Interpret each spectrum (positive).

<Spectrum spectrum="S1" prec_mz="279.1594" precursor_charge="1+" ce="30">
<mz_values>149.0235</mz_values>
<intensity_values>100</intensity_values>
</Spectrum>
Tentatively Dibutyl phthalate, CCCCOC(=O)c1ccccc1C(=O)OCCCC or a related isomer (C16H22O4, [M+H]+). Class: Benzene and substituted derivatives. (p = 0.61). Elutes at 3.6 min.
Peak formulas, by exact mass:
149.0235 C8H5O3+ (loss of C8H18O)
Possible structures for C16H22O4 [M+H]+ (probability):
Dibutyl phthalate, CCCCOC(=O)c1ccccc1C(=O)OCCCC, p=0.47
Diisobutyl phthalate, CC(C)COC(=O)c1ccccc1C(=O)OCC(C)C, p=0.07
Octyl hydrogen phthalate, CCCCCCCCOC(=O)c1ccccc1C(=O)O, p=0.06
MEHP, CCCCC(CC)COC(=O)c1ccccc1C(=O)O, p=0.04
something else, p=0.36

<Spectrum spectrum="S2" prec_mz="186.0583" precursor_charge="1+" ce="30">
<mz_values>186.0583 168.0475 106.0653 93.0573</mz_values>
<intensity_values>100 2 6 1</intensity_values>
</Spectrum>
Best ion formula, uncertain: C8H12NO2S+. The call may need more than this one scan. (p = 0.73). Elutes at 3.6 min.
Peak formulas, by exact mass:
93.0573 C6H7N+•
106.0653 C7H8N+ (loss of CH4O2S)
168.0475 C8H10NOS+ (loss of H2O)
186.0583 precursor

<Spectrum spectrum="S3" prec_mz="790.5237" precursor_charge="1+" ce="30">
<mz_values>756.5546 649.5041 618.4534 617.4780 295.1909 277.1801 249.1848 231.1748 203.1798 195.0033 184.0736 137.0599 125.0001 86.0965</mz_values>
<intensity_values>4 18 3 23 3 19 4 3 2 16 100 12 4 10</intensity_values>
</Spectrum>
Best ion formula, uncertain: C41H77NO11P+. A better scan would help confirm this. (p = 0.72) The spectrum may be mixed. Elutes at 3.6 min.
Peak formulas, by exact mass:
86.0965 C5H12N+
125.0001 C2H6O4P+
137.0599 C8H9O2+
184.0736 C5H15NO4P+
277.1801 C17H25O3+
617.4780 C38H65O6+ (loss of C3H12NO5P)
649.5041 C39H69O7+ (loss of C2H8NO4P)

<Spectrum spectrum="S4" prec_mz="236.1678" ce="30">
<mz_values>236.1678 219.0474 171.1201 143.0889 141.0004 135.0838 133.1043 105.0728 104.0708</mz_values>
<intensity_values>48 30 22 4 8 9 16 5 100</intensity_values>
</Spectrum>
Ranked ion formulas (unconfirmed): C11H26NO2S+ (62% of fragment height). The first would be C11H25NO2S as [M+H]+. If C11H26NO2S+: peaks explained: 171.1201 C10H19S+, 143.0889 C8H15S+, 135.0838 C6H15OS+, 133.1043 C7H17S+, 104.0708 C4H10NO2+. Elutes at 3.4 min.

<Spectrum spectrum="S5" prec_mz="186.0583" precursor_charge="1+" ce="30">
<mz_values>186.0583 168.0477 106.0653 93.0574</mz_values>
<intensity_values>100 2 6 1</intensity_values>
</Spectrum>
Best ion formula, uncertain: C8H12NO2S+. The call may need more than this one scan. (p = 0.73). Elutes at 3.4 min.
Peak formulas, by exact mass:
93.0574 C6H7N+•
106.0653 C7H8N+ (loss of CH4O2S)
168.0477 C8H10NOS+ (loss of H2O)
186.0583 precursor

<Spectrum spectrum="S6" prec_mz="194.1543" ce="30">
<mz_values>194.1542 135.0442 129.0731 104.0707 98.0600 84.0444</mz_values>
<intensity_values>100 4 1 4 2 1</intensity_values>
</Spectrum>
Best ion formula, uncertain: C12H20NO+. The call may need more than this one scan. Elutes at 3.4 min.

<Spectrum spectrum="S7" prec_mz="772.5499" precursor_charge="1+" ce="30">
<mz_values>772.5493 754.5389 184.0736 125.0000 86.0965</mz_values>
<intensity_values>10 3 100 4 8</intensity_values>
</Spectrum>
Likely the lipid PC 34:3;O (C42H78NO9P, [M+H]+). (p = 0.87). Elutes at 3.4 min.
Peak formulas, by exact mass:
86.0965 C5H12N+
125.0000 C2H6O4P+
184.0736 C5H15NO4P+
772.5493 precursor

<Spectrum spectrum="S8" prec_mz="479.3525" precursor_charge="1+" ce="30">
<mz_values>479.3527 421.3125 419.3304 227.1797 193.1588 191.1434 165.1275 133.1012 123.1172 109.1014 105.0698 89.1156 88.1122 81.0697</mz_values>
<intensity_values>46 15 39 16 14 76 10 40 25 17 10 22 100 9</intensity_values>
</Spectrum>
Best ion formula, uncertain: C32H47O3+. (p = 0.53). Elutes at 3.4 min.
Peak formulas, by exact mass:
81.0697 C6H9+
105.0698 C8H9+
109.1014 C8H13+
123.1172 C9H15+
133.1012 C10H13+
165.1275 C11H17O+
191.1434 C13H19O+
193.1588 C13H21O+
227.1797 C17H23+
419.3304 C30H43O+ (loss of C2H4O2)
479.3527 precursor
Possible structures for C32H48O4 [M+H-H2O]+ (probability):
stelliferin A, CC(=O)OC1CCC2(C)C3CC(=O)C(=C(C)C=CC=C(C)C(O)CC=C(C)C)C3(C)CCC2C1(C)C, p=0.21
something else, p=0.79

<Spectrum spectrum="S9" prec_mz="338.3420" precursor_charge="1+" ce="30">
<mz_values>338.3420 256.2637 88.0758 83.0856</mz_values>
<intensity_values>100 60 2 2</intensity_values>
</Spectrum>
Ion C22H44NO+, likely [M+H]+ of C22H43NO; structure open. (p = 0.75). Elutes at 3.5 min.
Peak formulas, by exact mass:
83.0856 C6H11+
256.2637 C16H34NO+ (loss of C6H10)
338.3420 precursor
Possible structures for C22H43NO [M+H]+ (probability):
N-cyclohexylhexadecanamide, CCCCCCCCCCCCCCCC(=O)NC1CCCCC1, p=0.11
something else, p=0.89

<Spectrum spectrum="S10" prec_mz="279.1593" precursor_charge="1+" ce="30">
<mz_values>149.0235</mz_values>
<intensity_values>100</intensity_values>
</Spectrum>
Tentatively Dibutyl phthalate, CCCCOC(=O)c1ccccc1C(=O)OCCCC or a related isomer (C16H22O4, [M+H]+). Class: Benzene and substituted derivatives. (p = 0.61). Elutes at 3.6 min.
Peak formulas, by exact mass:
149.0235 C8H5O3+ (loss of C8H18O)
Possible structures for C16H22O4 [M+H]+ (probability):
Dibutyl phthalate, CCCCOC(=O)c1ccccc1C(=O)OCCCC, p=0.48
Diisobutyl phthalate, CC(C)COC(=O)c1ccccc1C(=O)OCC(C)C, p=0.08
Octyl hydrogen phthalate, CCCCCCCCOC(=O)c1ccccc1C(=O)O, p=0.06
MEHP, CCCCC(CC)COC(=O)c1ccccc1C(=O)O, p=0.04
something else, p=0.34

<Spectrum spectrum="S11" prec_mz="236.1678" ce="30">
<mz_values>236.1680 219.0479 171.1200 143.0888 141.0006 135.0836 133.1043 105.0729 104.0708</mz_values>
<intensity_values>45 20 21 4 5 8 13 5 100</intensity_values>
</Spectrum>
Ranked ion formulas (unconfirmed): C11H26NO2S+ (79% of fragment height). If C11H26NO2S+: assigned ions: 171.1200 C10H19S+, 135.0836 C6H15OS+, 133.1043 C7H17S+, 104.0708 C4H10NO2+. Elutes at 3.6 min.

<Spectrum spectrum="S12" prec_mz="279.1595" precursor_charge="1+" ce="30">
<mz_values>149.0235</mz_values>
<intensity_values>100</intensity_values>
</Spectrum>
Tentatively Dibutyl phthalate, CCCCOC(=O)c1ccccc1C(=O)OCCCC or a related isomer (C16H22O4, [M+H]+). Class: Benzene and substituted derivatives. (p = 0.60). Elutes at 3.6 min.
Peak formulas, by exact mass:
149.0235 C8H5O3+ (loss of C8H18O)
Possible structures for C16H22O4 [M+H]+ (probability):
Dibutyl phthalate, CCCCOC(=O)c1ccccc1C(=O)OCCCC, p=0.47
Diisobutyl phthalate, CC(C)COC(=O)c1ccccc1C(=O)OCC(C)C, p=0.08
Octyl hydrogen phthalate, CCCCCCCCOC(=O)c1ccccc1C(=O)O, p=0.06
MEHP, CCCCC(CC)COC(=O)c1ccccc1C(=O)O, p=0.04
something else, p=0.35

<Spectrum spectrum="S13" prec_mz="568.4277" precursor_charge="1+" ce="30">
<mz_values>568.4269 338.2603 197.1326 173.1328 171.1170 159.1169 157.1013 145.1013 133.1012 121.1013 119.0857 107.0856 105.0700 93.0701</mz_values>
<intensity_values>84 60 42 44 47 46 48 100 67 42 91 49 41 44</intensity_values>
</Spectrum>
Low-mass fragments fit 173.1328 C13H17+, 171.1170 C13H15+, 159.1169 C12H15+, 157.1013 C12H13+, 145.1013 C11H13+, 133.1012 C10H13+, 119.0857 C9H11+, 107.0856 C8H11+, 105.0700 C8H9+, 93.0701 C7H9+. Ranked ion formulas (unconfirmed): C38H54N3O+ (100% of fragment height). Elutes at 3.5 min.

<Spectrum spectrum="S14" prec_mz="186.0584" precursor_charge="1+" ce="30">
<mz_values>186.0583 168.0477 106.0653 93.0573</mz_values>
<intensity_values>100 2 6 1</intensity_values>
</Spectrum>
Best ion formula, uncertain: C8H12NO2S+. The call may need more than this one scan. (p = 0.80). Elutes at 3.5 min.
Peak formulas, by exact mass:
93.0573 C6H7N+•
106.0653 C7H8N+ (loss of CH4O2S)
168.0477 C8H10NOS+ (loss of H2O)
186.0583 precursor

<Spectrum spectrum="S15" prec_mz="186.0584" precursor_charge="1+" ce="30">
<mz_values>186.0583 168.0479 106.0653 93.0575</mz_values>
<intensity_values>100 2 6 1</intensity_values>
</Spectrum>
Best ion formula, uncertain: C8H12NO2S+. The call may need more than this one scan. (p = 0.82). Elutes at 3.7 min.
Peak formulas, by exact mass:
93.0575 C6H7N+•
106.0653 C7H8N+ (loss of CH4O2S)
168.0479 C8H10NOS+ (loss of H2O)
186.0583 precursor

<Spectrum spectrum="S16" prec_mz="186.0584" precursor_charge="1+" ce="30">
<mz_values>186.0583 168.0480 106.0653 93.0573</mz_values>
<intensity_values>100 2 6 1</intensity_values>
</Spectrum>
Best ion formula, uncertain: C8H12NO2S+. The call may need more than this one scan. (p = 0.81). Elutes at 3.4 min.
Peak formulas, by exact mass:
93.0573 C6H7N+•
106.0653 C7H8N+ (loss of CH4O2S)
168.0480 C8H10NOS+ (loss of H2O)
186.0583 precursor

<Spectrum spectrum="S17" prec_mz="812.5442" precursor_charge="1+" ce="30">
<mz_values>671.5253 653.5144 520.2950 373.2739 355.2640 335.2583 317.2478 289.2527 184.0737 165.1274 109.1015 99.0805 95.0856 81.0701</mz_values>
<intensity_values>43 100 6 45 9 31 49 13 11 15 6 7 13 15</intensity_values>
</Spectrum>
Best ion formula, uncertain: C44H79NO10P+. Class: Glycerophospholipids. (p = 0.86). Elutes at 3.5 min.
Peak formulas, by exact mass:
81.0701 C6H9+
95.0856 C7H11+
99.0805 C6H11O+
109.1015 C8H13+
165.1274 C11H17O+
184.0737 C5H15NO4P+
289.2527 C20H33O+
317.2478 C21H33O2+
335.2583 C21H35O3+
355.2640 C24H35O2+
373.2739 C24H37O3+
653.5144 C42H69O5+ (loss of C2H10NO5P)
671.5253 C42H71O6+ (loss of C2H8NO4P)

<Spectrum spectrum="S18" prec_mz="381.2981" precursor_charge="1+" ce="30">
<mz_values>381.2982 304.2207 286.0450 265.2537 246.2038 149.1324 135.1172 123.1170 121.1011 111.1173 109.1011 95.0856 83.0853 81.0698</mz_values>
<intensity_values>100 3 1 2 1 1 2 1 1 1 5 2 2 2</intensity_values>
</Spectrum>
A weak lead: MG 18:0, C21H42O4, [M+Na]+. A better scan would help confirm this. (p = 0.61). Elutes at 3.4 min.
Peak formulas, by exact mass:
81.0698 C6H9+
83.0853 C6H11+
95.0856 C7H11+
109.1011 C8H13+
111.1173 C8H15+
123.1170 C9H15+
135.1172 C10H15+
149.1324 C11H17+
265.2537 C18H33O+ (loss of C3H9NaO3)
381.2982 precursor

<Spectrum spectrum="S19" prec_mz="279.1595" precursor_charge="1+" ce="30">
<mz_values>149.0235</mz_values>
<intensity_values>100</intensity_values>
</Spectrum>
Tentatively Dibutyl phthalate, CCCCOC(=O)c1ccccc1C(=O)OCCCC or a related isomer (C16H22O4, [M+H]+). Class: Benzene and substituted derivatives. (p = 0.63). Elutes at 3.4 min.
Peak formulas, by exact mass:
149.0235 C8H5O3+ (loss of C8H18O)
Possible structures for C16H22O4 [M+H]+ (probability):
Dibutyl phthalate, CCCCOC(=O)c1ccccc1C(=O)OCCCC, p=0.48
Diisobutyl phthalate, CC(C)COC(=O)c1ccccc1C(=O)OCC(C)C, p=0.07
Octyl hydrogen phthalate, CCCCCCCCOC(=O)c1ccccc1C(=O)O, p=0.05
MEHP, CCCCC(CC)COC(=O)c1ccccc1C(=O)O, p=0.04
something else, p=0.36

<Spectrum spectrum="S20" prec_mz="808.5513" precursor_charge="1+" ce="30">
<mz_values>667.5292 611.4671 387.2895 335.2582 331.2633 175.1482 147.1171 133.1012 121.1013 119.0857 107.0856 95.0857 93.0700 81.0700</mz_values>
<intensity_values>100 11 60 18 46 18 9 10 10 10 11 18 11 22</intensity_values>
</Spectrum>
Best ion formula, uncertain: C45H79NO9P+. Class: Glycerophospholipids. (p = 0.88). Elutes at 3.5 min.
Peak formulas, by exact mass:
81.0700 C6H9+
93.0700 C7H9+
95.0857 C7H11+
107.0856 C8H11+
119.0857 C9H11+
133.1012 C10H13+
147.1171 C11H15+
175.1482 C13H19+
331.2633 C22H35O2+
335.2582 C21H35O3+
387.2895 C25H39O3+

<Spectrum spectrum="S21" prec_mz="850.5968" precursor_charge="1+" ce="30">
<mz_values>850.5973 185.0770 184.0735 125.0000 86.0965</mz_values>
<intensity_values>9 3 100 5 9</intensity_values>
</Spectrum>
Ion C48H85NO9P+, likely [M+H]+ of C48H84NO9P; structure open. Class: Glycerophospholipids. (p = 0.89). Elutes at 3.5 min.
Peak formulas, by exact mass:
86.0965 C5H12N+
125.0000 C2H6O4P+
184.0735 C5H15NO4P+
850.5973 precursor

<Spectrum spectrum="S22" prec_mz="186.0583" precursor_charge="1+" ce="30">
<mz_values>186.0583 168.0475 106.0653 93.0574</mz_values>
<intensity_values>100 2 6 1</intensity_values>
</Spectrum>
Best ion formula, uncertain: C8H12NO2S+. The call may need more than this one scan. (p = 0.76). Elutes at 3.6 min.
Peak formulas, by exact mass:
93.0574 C6H7N+•
106.0653 C7H8N+ (loss of CH4O2S)
168.0475 C8H10NOS+ (loss of H2O)
186.0583 precursor

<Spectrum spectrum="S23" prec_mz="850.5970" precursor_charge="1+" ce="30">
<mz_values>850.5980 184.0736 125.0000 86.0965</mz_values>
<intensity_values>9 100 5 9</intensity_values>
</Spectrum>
Ion C48H85NO9P+, likely [M+H]+ of C48H84NO9P; structure open. Class: Glycerophospholipids. (p = 0.89). Elutes at 3.6 min.
Peak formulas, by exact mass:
86.0965 C5H12N+
125.0000 C2H6O4P+
184.0736 C5H15NO4P+
850.5980 precursor

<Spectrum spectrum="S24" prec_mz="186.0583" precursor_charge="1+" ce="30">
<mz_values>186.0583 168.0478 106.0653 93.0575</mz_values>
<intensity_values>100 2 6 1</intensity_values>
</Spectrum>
Best ion formula, uncertain: C8H12NO2S+. The call may need more than this one scan. (p = 0.64). Elutes at 3.5 min.
Peak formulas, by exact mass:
93.0575 C6H7N+•
106.0653 C7H8N+ (loss of CH4O2S)
168.0478 C8H10NOS+ (loss of H2O)
186.0583 precursor

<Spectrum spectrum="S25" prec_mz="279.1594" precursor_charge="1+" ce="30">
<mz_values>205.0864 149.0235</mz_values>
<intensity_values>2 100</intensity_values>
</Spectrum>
Tentatively Dibutyl phthalate, CCCCOC(=O)c1ccccc1C(=O)OCCCC or a related isomer (C16H22O4, [M+H]+). Class: Benzene and substituted derivatives. (p = 0.52). Elutes at 3.5 min.
Peak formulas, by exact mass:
149.0235 C8H5O3+ (loss of C8H18O)
Possible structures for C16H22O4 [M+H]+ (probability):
Dibutyl phthalate, CCCCOC(=O)c1ccccc1C(=O)OCCCC, p=0.47
Diisobutyl phthalate, CC(C)COC(=O)c1ccccc1C(=O)OCC(C)C, p=0.11
Octyl hydrogen phthalate, CCCCCCCCOC(=O)c1ccccc1C(=O)O, p=0.06
MEHP, CCCCC(CC)COC(=O)c1ccccc1C(=O)O, p=0.04
something else, p=0.32

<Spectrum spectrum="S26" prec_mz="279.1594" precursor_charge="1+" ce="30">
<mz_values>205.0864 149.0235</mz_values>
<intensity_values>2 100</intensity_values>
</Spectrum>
Tentatively Dibutyl phthalate, CCCCOC(=O)c1ccccc1C(=O)OCCCC or a related isomer (C16H22O4, [M+H]+). Class: Benzene and substituted derivatives. (p = 0.65). Elutes at 3.7 min.
Peak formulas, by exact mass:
149.0235 C8H5O3+ (loss of C8H18O)
Possible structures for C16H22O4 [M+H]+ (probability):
Dibutyl phthalate, CCCCOC(=O)c1ccccc1C(=O)OCCCC, p=0.48
Diisobutyl phthalate, CC(C)COC(=O)c1ccccc1C(=O)OCC(C)C, p=0.07
Octyl hydrogen phthalate, CCCCCCCCOC(=O)c1ccccc1C(=O)O, p=0.05
MEHP, CCCCC(CC)COC(=O)c1ccccc1C(=O)O, p=0.04
something else, p=0.36

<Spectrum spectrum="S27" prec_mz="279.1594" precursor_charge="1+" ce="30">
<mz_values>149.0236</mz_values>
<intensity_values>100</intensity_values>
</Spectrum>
Tentatively Dibutyl phthalate, CCCCOC(=O)c1ccccc1C(=O)OCCCC or a related isomer (C16H22O4, [M+H]+). Class: Benzene and substituted derivatives. (p = 0.61). Elutes at 3.4 min.
Peak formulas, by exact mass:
149.0236 C8H5O3+ (loss of C8H18O)
Possible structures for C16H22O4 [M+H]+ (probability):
Dibutyl phthalate, CCCCOC(=O)c1ccccc1C(=O)OCCCC, p=0.47
Diisobutyl phthalate, CC(C)COC(=O)c1ccccc1C(=O)OCC(C)C, p=0.06
Octyl hydrogen phthalate, CCCCCCCCOC(=O)c1ccccc1C(=O)O, p=0.05
something else, p=0.42

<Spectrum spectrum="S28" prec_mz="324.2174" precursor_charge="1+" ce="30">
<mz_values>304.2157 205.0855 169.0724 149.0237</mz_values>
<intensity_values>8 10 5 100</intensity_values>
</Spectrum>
Ion C18H30NO4+, likely [M+NH4]+ of C18H26O4; structure open. Class: Benzene and substituted derivatives. (p = 0.96). Elutes at 3.4 min.
Peak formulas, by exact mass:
149.0237 C8H5O3+ (loss of C10H25NO)
Possible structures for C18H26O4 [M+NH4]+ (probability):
1-O-butyl 2-O-hexyl benzene-1,2-dicarboxylate, CCCCCCOC(=O)c1ccccc1C(=O)OCCCC, p=0.13
something else, p=0.87

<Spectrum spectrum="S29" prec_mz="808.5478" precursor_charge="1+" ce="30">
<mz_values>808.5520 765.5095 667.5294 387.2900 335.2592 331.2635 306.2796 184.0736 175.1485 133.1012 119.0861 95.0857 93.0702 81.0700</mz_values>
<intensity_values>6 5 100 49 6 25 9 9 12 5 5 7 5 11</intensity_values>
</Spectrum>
Best ion formula, uncertain: C45H79NO9P+. Class: Glycerophospholipids. (p = 0.88). Elutes at 3.6 min.
Peak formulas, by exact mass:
81.0700 C6H9+
93.0702 C7H9+
95.0857 C7H11+
119.0861 C9H11+
133.1012 C10H13+
175.1485 C13H19+
184.0736 C5H15NO4P+
306.2796 C20H36NO+
331.2635 C22H35O2+
335.2592 C21H35O3+
387.2900 C25H39O3+
667.5294 C43H71O5+ (loss of C2H8NO4P)
765.5095 C43H74O9P+ (loss of C2H5N)
808.5520 precursor

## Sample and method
Organism or sample type: Arabidopsis thaliana
MS platform: Thermo Q Exactive HF hybrid Orbitrap
Material: plant tissue
Method: lipidomics, CSH C18, positive mode
Dataset: Arabidopsis Nit1 knockout metabolomics
